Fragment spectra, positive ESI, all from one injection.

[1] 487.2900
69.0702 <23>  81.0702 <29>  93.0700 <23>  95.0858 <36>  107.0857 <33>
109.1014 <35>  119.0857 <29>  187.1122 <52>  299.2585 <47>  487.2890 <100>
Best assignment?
By mass alone: 119.0857 C9H11+, 109.1014 C8H13+, 107.0857 C8H11+, 95.0858 C7H11+, 93.0700 C7H9+, 81.0702 C6H9+, 69.0702 C5H9+. Retention time: 5.1 min.

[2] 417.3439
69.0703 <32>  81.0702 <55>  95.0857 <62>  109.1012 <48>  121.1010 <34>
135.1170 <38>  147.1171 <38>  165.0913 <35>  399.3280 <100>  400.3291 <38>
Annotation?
By mass alone: 147.1171 C11H15+, 135.1170 C10H15+, 121.1010 C9H13+, 109.1012 C8H13+, 95.0857 C7H11+, 81.0702 C6H9+, 69.0703 C5H9+. Retention time: 5.1 min.

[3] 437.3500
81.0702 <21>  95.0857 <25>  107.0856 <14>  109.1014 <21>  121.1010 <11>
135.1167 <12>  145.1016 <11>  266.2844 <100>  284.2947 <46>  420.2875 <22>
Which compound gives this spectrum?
Ion formula probably C23H49O7+. A better scan would help confirm this. Retention time: 5.2 min.

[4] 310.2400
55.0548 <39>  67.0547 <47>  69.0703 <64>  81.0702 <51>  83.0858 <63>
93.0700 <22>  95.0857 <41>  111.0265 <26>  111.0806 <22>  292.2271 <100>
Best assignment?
By mass alone: 95.0857 C7H11+, 93.0700 C7H9+, 83.0858 C6H11+, 81.0702 C6H9+, 69.0703 C5H9+, 67.0547 C5H7+, 55.0548 C4H7+. Retention time: 5.2 min.

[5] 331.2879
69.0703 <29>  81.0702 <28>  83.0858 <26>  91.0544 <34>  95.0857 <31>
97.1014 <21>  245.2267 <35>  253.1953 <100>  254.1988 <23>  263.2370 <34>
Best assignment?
By mass alone: 97.1014 C7H13+, 95.0857 C7H11+, 91.0544 C7H7+, 83.0858 C6H11+, 81.0702 C6H9+, 69.0703 C5H9+. Often a marker: 91.0544 (benzyl or tropylium); isomers are possible. Retention time: 5.2 min.

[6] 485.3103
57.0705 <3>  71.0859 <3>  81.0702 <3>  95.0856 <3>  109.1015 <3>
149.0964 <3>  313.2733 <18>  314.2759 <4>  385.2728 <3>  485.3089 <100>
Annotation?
By mass alone: 149.0964 C10H13O+, 109.1015 C8H13+, 95.0856 C7H11+, 81.0702 C6H9+, 71.0859 C5H11+, 57.0705 C4H9+. Formula candidates: C26H45O8+ (82% of fragment height); C24H46NaO8+ (90% of fragment height). Retention time: 5.3 min.

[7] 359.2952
81.0702 <46> [C6H9+]  95.0857 <51> [C7H11+]  109.1014 <35> [C8H13+]  121.1014 <31> [C9H13+]  135.1170 <44> [C10H15+]
149.1328 <37> [C11H17+]  151.0756 <60> [C9H11O2+]  191.1069 <100> [C12H15O2+]  319.2245 <52>  359.2950 <33> [precursor]
Which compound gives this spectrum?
[M+H-H2O]+ of C24H40O3; a weak lead is Lithocholic acid, CC(CCC(=O)O)C1CCC2C3CCC4CC(O)CCC4(C)C3CCC12C or something close to it. Retention time: 5.3 min.

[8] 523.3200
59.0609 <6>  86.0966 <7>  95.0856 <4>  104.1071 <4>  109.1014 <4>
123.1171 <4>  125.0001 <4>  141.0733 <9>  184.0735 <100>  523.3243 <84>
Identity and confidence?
By mass alone: 86.0966 C5H12N+, 59.0609 C2H7N2+. Formula candidates: C28H47N2O5S+ (88% of fragment height). Retention time: 5.4 min.

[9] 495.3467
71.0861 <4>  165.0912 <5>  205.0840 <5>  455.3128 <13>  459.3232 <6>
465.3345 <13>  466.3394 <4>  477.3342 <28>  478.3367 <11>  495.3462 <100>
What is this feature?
Neutral losses: CH2O to 465.3345. By mass alone: 71.0861 C5H11+. Formula candidates: C24H51N2O6S+ (79% of fragment height). Retention time: 5.4 min.

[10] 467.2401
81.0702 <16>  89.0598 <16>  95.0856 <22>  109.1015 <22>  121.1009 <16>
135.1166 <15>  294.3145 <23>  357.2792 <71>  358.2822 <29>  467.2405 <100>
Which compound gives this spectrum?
By mass alone: 135.1166 C10H15+, 121.1009 C9H13+, 109.1015 C8H13+, 95.0856 C7H11+, 89.0598 C4H9O2+, 81.0702 C6H9+. Often a marker: 89.0598 (polyethylene glycol unit); isomers are possible. Retention time: 5.4 min.

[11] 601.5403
57.0704 <18> [C4H9+]  71.0859 <23> [C5H11+]  85.1016 <16> [C6H13+]  87.0443 <12> [C4H7O2+]  89.0599 <100>
133.0861 <47>  177.1119 <16>  209.1156 <20>  413.2662 <10>  414.2708 <18>
Best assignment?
Ion formula probably C36H73O6+. Retention time: 5.4 min.

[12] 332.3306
58.0657 <20> [C3H8N+]  91.0543 <53> [C7H7+]  92.0576 <4>  121.1011 <1>  149.0600 <1>
149.0965 <1>  240.2687 <27> [C16H34N+ (C7H8 lost)]  241.2720 <5>  271.2045 <1>  332.3311 <100> [precursor]
What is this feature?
[M]+ of C23H42N; a weak lead is Benzyl-dimethyl-tetradecylammonium, CCCCCCCCCCCCCC[N+](C)(C)Cc1ccccc1 or something close to it. Retention time: 5.5 min.
Structure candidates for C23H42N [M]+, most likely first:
  Benzyl-dimethyl-tetradecylammonium, CCCCCCCCCCCCCC[N+](C)(C)Cc1ccccc1: 0.67
  not listed: 0.33

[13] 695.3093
81.0699 <3>  95.0852 <2>  253.1962 <3>  299.2005 <10> [C20H27O2+]  311.2946 <3>
315.1952 <4> [C20H27O3+]  332.3963 <2>  563.2664 <100> [C34H35N4O4+]  564.2688 <34>  695.3113 <20> [precursor]
What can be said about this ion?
Ion formula probably C39H43N4O8+. Retention time: 5.5 min.

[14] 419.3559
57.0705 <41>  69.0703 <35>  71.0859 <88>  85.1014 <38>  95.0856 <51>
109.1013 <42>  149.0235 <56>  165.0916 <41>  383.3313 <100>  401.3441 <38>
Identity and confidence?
Neutral losses: H2O to 401.3441. By mass alone: 109.1013 C8H13+, 95.0856 C7H11+, 85.1014 C6H13+, 71.0859 C5H11+, 69.0703 C5H9+, 57.0705 C4H9+. Retention time: 5.5 min.

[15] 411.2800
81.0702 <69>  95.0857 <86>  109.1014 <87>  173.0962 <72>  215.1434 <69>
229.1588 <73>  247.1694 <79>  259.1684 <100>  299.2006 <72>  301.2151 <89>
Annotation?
By mass alone: 109.1014 C8H13+, 95.0857 C7H11+, 81.0702 C6H9+. Retention time: 5.5 min.

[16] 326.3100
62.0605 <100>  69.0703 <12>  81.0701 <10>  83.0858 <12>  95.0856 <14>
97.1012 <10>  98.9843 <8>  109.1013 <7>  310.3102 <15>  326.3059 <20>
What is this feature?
By mass alone: 109.1013 C8H13+, 97.1012 C7H13+, 95.0856 C7H11+, 83.0858 C6H11+, 81.0701 C6H9+, 69.0703 C5H9+, 62.0605 C2H8NO+. Retention time: 5.6 min.

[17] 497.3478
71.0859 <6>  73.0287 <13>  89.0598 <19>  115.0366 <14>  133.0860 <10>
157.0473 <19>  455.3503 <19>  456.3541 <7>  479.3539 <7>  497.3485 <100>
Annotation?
By mass alone: 89.0598 C4H9O2+, 73.0287 C3H5O2+, 71.0859 C5H11+. Often a marker: 89.0598 (polyethylene glycol unit); isomers are possible. Retention time: 5.6 min.

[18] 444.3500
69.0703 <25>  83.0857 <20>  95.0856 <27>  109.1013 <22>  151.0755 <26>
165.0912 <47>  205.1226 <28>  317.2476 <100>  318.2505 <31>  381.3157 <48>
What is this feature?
By mass alone: 109.1013 C8H13+, 95.0856 C7H11+, 83.0857 C6H11+, 69.0703 C5H9+. Formula candidates: C28H46NO3+ (87% of fragment height). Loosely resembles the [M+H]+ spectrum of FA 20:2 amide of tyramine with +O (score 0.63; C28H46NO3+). Retention time: 5.7 min.

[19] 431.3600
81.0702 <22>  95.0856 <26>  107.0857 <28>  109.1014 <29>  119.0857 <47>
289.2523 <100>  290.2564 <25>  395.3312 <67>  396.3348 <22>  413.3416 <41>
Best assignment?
By mass alone: 119.0857 C9H11+, 109.1014 C8H13+, 107.0857 C8H11+, 95.0856 C7H11+, 81.0702 C6H9+. Retention time: 5.7 min.

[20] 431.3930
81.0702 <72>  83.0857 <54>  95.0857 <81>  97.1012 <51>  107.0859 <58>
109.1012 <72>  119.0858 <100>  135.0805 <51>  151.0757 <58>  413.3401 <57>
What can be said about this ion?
By mass alone: 119.0858 C9H11+, 109.1012 C8H13+, 107.0859 C8H11+, 97.1012 C7H13+, 95.0857 C7H11+, 83.0857 C6H11+, 81.0702 C6H9+. Retention time: 5.7 min.

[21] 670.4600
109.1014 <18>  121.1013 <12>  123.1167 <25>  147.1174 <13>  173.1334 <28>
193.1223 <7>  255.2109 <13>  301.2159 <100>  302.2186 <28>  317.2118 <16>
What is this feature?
By mass alone: 173.1334 C13H17+, 147.1174 C11H15+, 123.1167 C9H15+, 121.1013 C9H13+, 109.1014 C8H13+. Retention time: 5.8 min.

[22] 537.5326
91.0573 <3>  167.0555 <6>  281.2949 <33> [C18H37N2+]  282.2784 <100> [C18H36NO+]  283.2834 <18>
299.0613 <13>  299.3048 <22> [C18H39N2O+]  300.0609 <3>  300.3091 <3>  537.5386 <3> [precursor]
What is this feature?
Likely N-[2-(hexadecanoylamino)ethyl]hexadecanamide, CCCCCCCCCCCCCCCC(=O)NCCNC(=O)CCCCCCCCCCCCCCC or a close isomer (C34H68N2O2, [M+H]+). Retention time: 5.8 min.
Structure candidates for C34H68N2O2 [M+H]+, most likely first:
  N-[2-(hexadecanoylamino)ethyl]hexadecanamide, CCCCCCCCCCCCCCCC(=O)NCCNC(=O)CCCCCCCCCCCCCCC: 0.71
  2-hexyl-N-[2-(2-hexyldecanoylamino)ethyl]decanamide, CCCCCCCCC(CCCCCC)C(=O)NCCNC(=O)C(CCCCCC)CCCCCCCC: 0.04
  not listed: 0.25

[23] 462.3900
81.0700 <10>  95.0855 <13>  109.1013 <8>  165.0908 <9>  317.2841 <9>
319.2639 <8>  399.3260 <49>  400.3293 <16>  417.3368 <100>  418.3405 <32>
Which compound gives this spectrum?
By mass alone: 109.1013 C8H13+, 95.0855 C7H11+, 81.0700 C6H9+. Retention time: 5.9 min.

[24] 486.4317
69.0703 <100> [C5H9+]  81.0702 <24> [C6H9+]  95.0857 <5> [C7H11+]  107.0858 <15> [C8H11+]  109.1014 <13> [C8H13+]
121.1011 <9> [C9H13+]  123.1170 <53> [C9H15+]  135.1172 <6> [C10H15+]  147.1171 <6> [C11H15+]  151.1119 <85> [C10H15O+]
What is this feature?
Ion formula probably C32H56NO2+. Retention time: 5.9 min.

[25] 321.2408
69.0545 <5>  89.0596 <6>  93.0296 <6>  123.0802 <15> [C8H11O+]  179.1434 <59> [C12H19O+]
277.8298 <6>  321.2430 <100> [precursor]
Identity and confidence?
Ion formula probably C20H33O3+. A better scan would help confirm this. Retention time: 5.9 min.

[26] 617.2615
59.0497 <5> [C3H7O+]  64.0621 <4>  285.1205 <5> [C11H17N4O5+]  286.1313 <15> [C16H18N2O3+•]  287.1370 <4>
297.1240 <20> [C17H17N2O3+]  298.1277 <7>  299.1390 <100> [C17H19N2O3+]  300.1420 <24>  604.7769 <3>
What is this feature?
Ion formula probably C33H37N4O8+. Retention time: 5.9 min.

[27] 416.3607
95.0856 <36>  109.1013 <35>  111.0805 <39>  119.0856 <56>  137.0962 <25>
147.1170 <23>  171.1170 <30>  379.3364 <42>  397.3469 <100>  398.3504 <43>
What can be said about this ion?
Ion formula probably C28H47O2+. The selected precursor is its M+1 isotope peak. Retention time: 6.0 min.

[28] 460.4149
81.0702 <15> [C6H9+]  95.0856 <20> [C7H11+]  109.1013 <19> [C8H13+]  111.0806 <17> [C7H11O+]  119.0856 <36> [C9H11+]
147.1169 <16> [C11H15+]  171.1169 <16> [C13H15+]  379.3366 <23> [C28H43+ (C2H11NO2 lost)]  397.3470 <100> [C28H45O+ (C2H9NO lost)]  398.3506 <32>
Annotation?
Ion C30H54NO2+, likely [M+NH4]+ of C30H50O2; structure open. Retention time: 6.0 min.

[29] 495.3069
81.0701 <11> [C6H9+]  83.0856 <8> [C6H11+]  89.0599 <4>  95.0856 <8> [C7H11+]  97.1013 <4>
98.9843 <56> [H4O4P+]  109.1013 <9> [C8H13+]  155.0106 <100> [C3H8O5P+]  173.0212 <24> [C3H10O6P+]  229.0473 <13> [C6H14O7P+]
Which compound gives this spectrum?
Ion C24H48O8P+, likely [M+H]+ of C24H47O8P; structure open. Retention time: 6.0 min.

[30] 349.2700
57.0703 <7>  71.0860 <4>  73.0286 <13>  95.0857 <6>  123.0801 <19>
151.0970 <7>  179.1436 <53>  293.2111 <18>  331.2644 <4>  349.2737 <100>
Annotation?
By mass alone: 95.0857 C7H11+, 73.0286 C3H5O2+, 71.0860 C5H11+, 57.0703 C4H9+. Retention time: 6.0 min.

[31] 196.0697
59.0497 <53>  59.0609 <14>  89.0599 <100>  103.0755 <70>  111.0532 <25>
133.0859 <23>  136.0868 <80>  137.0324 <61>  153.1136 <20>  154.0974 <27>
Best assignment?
By mass alone: 136.0868 C7H10N3+, 89.0599 C4H9O2+, 59.0609 C2H7N2+, 59.0497 C3H7O+. Often a marker: 89.0599 (polyethylene glycol unit); isomers are possible. Retention time: 6.8 min.

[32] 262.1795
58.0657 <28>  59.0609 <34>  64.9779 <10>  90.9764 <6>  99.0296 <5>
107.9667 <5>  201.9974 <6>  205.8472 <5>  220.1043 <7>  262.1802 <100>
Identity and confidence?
Ion formula probably C16H24NO2+. A better scan would help confirm this. Retention time: 7.0 min.

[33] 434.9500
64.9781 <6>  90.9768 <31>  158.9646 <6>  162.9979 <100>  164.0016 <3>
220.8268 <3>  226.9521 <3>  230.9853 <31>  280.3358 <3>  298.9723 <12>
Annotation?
Reads as inorganic or metal-containing ion. Retention time: 7.1 min.

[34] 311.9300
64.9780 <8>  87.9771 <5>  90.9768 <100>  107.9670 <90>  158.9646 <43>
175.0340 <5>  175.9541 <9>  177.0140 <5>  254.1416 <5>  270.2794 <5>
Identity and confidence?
Reads as inorganic or metal-containing ion. Retention time: 7.4 min.

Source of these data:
Organism: Rattus norvegicus
MS platform: Q Exactive
Material: feces
Title: ONR RatStudy
Tags: Sleep Deprivation
